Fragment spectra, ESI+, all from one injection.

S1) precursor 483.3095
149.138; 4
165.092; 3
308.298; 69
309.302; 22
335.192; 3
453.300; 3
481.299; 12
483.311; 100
Ion formula C28H44NaO5+; adduct and structure open. Another ion of the same compound would help confirm this. Retention 401 s.

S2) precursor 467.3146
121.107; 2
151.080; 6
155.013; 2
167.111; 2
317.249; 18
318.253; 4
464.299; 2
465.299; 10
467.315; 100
Best ion formula, uncertain: C28H44NaO4+. A better scan would help confirm this. Retention 437 s.

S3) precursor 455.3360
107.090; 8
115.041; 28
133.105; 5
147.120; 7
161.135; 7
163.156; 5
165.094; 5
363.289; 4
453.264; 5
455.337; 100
Best ion formula, uncertain: C24H48NaO6+. A better scan would help confirm this. Retention 442 s.

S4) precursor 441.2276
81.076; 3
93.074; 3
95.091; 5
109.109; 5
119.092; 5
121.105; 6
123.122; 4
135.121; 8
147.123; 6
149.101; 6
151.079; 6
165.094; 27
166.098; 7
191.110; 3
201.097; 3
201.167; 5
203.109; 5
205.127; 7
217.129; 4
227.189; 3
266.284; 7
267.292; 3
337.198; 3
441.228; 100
Best ion formula, uncertain: C24H34NaO6+. Retention 418 s.

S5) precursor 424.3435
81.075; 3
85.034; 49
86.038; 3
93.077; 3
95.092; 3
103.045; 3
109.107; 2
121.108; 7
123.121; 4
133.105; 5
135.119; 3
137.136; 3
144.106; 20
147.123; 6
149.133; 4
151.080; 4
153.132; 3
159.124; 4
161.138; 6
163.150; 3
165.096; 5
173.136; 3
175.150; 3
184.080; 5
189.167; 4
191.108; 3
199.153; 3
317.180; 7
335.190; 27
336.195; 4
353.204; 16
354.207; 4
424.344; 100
Best ion formula, uncertain: C25H46NO4+. Much of the strong signal is not assigned to this ion. Retention 402 s.

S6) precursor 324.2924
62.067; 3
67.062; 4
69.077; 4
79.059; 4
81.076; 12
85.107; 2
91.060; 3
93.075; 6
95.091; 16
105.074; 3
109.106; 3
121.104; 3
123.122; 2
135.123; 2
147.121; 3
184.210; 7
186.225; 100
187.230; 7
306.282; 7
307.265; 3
Ion formula C20H38NO2+; adduct and structure open. Much of the strong signal is not assigned to this ion. Retention 441 s.

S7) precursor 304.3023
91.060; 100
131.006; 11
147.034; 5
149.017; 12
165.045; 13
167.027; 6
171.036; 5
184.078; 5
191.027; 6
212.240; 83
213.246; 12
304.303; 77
Ion formula C21H38N+; adduct and structure open. A better scan would help confirm this. Much of the strong signal is not assigned to this ion. Retention 390 s.

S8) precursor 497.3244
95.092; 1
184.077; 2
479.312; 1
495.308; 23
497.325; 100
Best ion formula, uncertain: C29H46NaO5+. A better scan would help confirm this. Retention 416 s.

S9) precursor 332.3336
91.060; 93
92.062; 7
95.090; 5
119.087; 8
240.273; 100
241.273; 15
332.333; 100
Ion formula C23H42N+; adduct and structure open. A better scan would help confirm this. Much of the strong signal is not assigned to this ion. Retention 423 s.

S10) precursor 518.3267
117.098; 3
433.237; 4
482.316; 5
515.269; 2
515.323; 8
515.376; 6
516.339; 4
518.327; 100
Best ion formula, uncertain: C26H49NO7P+. A better scan would help confirm this. Retention 427 s.

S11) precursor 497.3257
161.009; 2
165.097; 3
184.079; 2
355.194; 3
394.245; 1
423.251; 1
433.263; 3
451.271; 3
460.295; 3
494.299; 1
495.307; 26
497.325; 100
Best ion formula, uncertain: C29H46NaO5+. A better scan would help confirm this. Retention 424 s.

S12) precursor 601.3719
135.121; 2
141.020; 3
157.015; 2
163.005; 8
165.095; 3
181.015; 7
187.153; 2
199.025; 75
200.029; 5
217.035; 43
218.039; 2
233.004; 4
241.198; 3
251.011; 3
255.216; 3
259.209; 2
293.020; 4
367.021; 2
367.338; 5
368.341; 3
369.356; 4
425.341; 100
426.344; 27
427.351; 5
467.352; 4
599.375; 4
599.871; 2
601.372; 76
Best ion formula, uncertain: C33H54NaO8+. Likely class: Steroids and steroid derivatives. Another ion of the same compound would help confirm this. Estimated probability 0.87. Retention 414 s.
Annotated peaks: 601.372: C33H54NaO8+ precursor | 425.341: C27H46NaO2+ | 367.338: C27H43+ | 217.035: C8H9O7+ | 199.025: C8H7O6+ | 181.015: C8H5O5+

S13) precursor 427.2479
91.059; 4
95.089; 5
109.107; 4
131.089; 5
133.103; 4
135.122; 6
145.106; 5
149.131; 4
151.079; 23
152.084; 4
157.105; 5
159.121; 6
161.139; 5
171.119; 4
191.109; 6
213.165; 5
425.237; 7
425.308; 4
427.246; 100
Best ion formula, uncertain: C24H36NaO5+. A better scan would help confirm this. Retention 398 s.

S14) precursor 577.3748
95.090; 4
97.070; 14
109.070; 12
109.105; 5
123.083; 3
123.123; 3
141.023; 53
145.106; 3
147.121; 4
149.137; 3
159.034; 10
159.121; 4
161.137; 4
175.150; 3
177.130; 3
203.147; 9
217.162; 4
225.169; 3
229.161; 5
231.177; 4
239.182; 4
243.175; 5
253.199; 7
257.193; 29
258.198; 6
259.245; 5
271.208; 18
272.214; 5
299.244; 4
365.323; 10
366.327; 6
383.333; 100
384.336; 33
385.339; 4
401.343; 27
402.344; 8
C33H53O8+; most likely C33H52O8 as [M+H]+. No structure assigned. Likely class: Steroids and steroid derivatives. Estimated probability 0.87. Retention 392 s.
Annotated peaks: 401.343: C27H45O2+ | 383.333: C27H43O+ | 365.323: C27H41+ | 271.208: C19H27O+ | 257.193: C18H25O+ | 243.175: C17H23O+ | 229.161: C16H21O+

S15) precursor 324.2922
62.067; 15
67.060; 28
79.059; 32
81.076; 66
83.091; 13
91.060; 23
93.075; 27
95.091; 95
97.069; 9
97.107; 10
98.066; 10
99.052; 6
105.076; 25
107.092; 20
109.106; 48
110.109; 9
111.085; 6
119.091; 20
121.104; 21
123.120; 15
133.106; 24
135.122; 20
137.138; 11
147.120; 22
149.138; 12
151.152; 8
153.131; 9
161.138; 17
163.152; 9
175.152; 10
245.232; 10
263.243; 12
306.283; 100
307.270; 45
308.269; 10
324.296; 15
Best ion formula, uncertain: C20H38NO2+. A better scan would help confirm this. Much of the strong signal is not assigned to this ion. Retention 437 s.

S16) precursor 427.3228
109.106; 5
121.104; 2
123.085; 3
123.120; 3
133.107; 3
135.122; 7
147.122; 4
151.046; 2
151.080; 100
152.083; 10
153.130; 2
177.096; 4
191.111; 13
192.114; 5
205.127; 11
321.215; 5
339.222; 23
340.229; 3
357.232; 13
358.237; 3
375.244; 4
C28H43O3+; most likely C28H42O3 as [M+H]+. No structure assigned. Much of the strong signal is not assigned to this ion. Retention 435 s.

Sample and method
Species: Mus musculus
Acquired on: impact
Run details: health: Chagas disease (infected); treatment: Trypanosoma cruzi infection (CL+Luc); infection phase: pre; extract: 50% methanol; material: feces; latitude and longitude as deposited: 32.84 N, 117.26 W; time: day 0 post-infection; method: LC-MS C18 positive ESI, maXis Impact
Repository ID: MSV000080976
